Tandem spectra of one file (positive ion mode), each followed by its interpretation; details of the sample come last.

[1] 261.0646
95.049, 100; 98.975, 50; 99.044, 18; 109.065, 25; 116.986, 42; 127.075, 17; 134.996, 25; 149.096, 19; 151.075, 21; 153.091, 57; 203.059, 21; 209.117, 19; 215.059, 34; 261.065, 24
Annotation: Reads as calcium adduct ion (CaC9H17O6+). Confidence 0.55. tR 1.5 min.

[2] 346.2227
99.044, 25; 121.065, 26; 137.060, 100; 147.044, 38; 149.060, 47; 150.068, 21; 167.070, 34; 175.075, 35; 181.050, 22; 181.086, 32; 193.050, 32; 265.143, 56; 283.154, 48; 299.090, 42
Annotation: C17H32NO6+; most likely C17H28O6 as [M+NH4]+. No structure assigned. Confidence 0.79. tR 1.9 min.
Fragment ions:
99.044: C5H7O2+
121.065: C8H9O+
137.060: C8H9O2+
147.044: C9H7O2+ (C8H25NO4 lost)
149.060: C9H9O2+ (C8H23NO4 lost)
150.068: C9H10O2+•
167.070: C9H11O3+ (C8H21NO3 lost)
175.075: C11H11O2+ (C6H21NO4 lost)
181.050: C9H9O4+ (C8H23NO2 lost)
181.086: C10H13O3+ (C7H19NO3 lost)
265.143: C15H21O4+ (C2H11NO2 lost)
283.154: C15H23O5+ (C2H9NO lost)

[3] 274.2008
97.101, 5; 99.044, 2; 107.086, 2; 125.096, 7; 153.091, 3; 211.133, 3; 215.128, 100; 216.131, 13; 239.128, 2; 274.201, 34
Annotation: C14H28NO4+; most likely C14H28NO4 as [M]+. No structure assigned. Confidence 0.85. tR 2.0 min.
Fragment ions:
97.101: C7H13+ (C7H15NO4 lost)
215.128: C11H19O4+ (C3H9N lost)
274.201: precursor
Chance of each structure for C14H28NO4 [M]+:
2-(8-carboxyoctanoyloxy)ethyl-trimethylazanium, C[N+](C)(C)CCOC(=O)CCCCCCCC(=O)O (in silico): 0.11
not listed: 0.89

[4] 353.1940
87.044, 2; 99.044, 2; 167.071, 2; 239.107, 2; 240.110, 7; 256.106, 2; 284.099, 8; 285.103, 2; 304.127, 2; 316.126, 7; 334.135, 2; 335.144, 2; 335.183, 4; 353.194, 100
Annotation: Ion formula probably C17H30NaO6+. This scan alone may not settle the call. tR 1.9 min.

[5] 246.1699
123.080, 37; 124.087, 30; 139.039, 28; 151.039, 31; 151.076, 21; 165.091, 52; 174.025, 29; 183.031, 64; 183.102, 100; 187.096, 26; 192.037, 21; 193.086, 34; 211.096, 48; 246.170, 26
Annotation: C12H24NO4+; most likely C12H20O4 as [M+NH4]+. No structure assigned. Confidence 0.78. tR 1.6 min.
Fragment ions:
151.076: C9H11O2+ (C3H13NO2 lost)
165.091: C10H13O2+ (C2H11NO2 lost)
183.102: C10H15O3+ (C2H9NO lost)
187.096: C9H15O4+ (C3H9N lost)
246.170: precursor

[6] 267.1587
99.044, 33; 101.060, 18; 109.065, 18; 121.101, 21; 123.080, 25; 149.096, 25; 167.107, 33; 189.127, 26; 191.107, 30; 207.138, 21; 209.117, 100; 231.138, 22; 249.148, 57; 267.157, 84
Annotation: Ion formula probably C15H23O4+. This scan alone may not settle the call. Confidence 0.87. tR 1.8 min.
Fragment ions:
99.044: C5H7O2+ (C10H16O2 lost)
101.060: C5H9O2+ (C10H14O2 lost)
109.065: C7H9O+ (C8H14O3 lost)
149.096: C10H13O+ (C5H10O3 lost)
167.107: C10H15O2+ (C5H8O2 lost)
189.127: C13H17O+ (C2H6O3 lost)
191.107: C12H15O2+ (C3H8O2 lost)
207.138: C13H19O2+ (C2H4O2 lost)
209.117: C12H17O3+ (C3H6O lost)
231.138: C15H19O2+ (2 H2O lost)
249.148: C15H21O3+ (H2O lost)
267.157: precursor

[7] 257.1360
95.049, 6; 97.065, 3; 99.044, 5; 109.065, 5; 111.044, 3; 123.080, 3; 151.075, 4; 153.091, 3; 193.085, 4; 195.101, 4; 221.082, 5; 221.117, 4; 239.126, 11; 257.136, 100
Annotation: Losses from the precursor: H2O to 239.126. tR 1.4 min.

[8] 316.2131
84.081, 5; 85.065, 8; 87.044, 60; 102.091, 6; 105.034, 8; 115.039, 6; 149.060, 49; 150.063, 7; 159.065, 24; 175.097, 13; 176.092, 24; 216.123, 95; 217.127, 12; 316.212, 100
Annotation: Tentatively COC(=O)CCC(=O)OCCN1C(C)(C)CC(O)CC1(C)C (C16H29NO5, [M+H]+). Confidence 0.58. tR 1.4 min.
Fragment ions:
84.081: C5H10N+
85.065: C5H9O+
87.044: C4H7O2+
102.091: C5H12NO+
105.034: C7H5O+
115.039: C5H7O3+
149.060: C9H9O2+ (C7H21NO3 lost)
159.065: C7H11O4+ (C9H19NO lost)
175.097: C8H15O4+ (C8H15NO lost)
176.092: C7H14NO4+ (C9H16O lost)
216.123: C10H18NO4+ (C6H12O lost)
316.212: precursor
Chance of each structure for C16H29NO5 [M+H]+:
COC(=O)CCC(=O)OCCN1C(C)(C)CC(O)CC1(C)C: 0.58
C=C(CC(=O)OC)OOCCN1C(C)(C)CC(O)CC1(C)C: 0.06
COC(=O)CCC(=O)OCCN1C(C)(C)CCC(O)C1(C)C: 0.03
not listed: 0.33

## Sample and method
Organism or sample type: Homo sapiens
Mass spectrometer: Q Exactive
Sample: method: C18 reverse phase, positive ESI, Q Exactive; time: day 7; extract: ethanol-water (9:1); material: arm skin swab
Tags: SEED, untargeted metabolomics, fecal
Accession: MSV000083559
